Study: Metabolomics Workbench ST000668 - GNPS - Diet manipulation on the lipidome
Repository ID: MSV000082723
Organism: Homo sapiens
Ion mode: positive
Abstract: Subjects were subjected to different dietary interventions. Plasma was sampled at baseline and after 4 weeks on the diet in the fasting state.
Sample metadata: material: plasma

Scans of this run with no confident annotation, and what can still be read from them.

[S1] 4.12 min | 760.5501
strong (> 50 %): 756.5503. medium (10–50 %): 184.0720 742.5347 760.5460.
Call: Tentative composition C41H79NO9P+. Some main peaks are unassigned, so the spectrum may be mixed.

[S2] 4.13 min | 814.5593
strong (> 50 %): 814.5566 [C44H81NO10P+ (precursor)]. medium (10–50 %): 184.0726 794.5285. weak (≤ 10 %): 611.4629 [C32H68O8P+] 644.4260 [C34H63NO8P+] 646.4055 [C33H61NO9P+] 735.4531 742.5322 756.5502 [C42H79NO8P+ (C2H2O2 lost)] 760.5469 [C41H79NO9P+ (C3H2O lost)] 778.5352 [C44H77NO8P+ (2 H2O lost)] 780.5509 796.5468 [C44H79NO9P+ (H2O lost)].
Call: Tentative composition C44H81NO10P+. Confidence 0.79.

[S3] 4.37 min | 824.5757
strong (> 50 %): 806.5671 [C46H81NO8P+ (H2O lost)] 824.5775 [C46H83NO9P+ (precursor)]. medium (10–50 %): 184.0730.
Call: A weak lead: PC 38:5;O, C46H82NO9P, [M+H]+. Confidence 0.57.
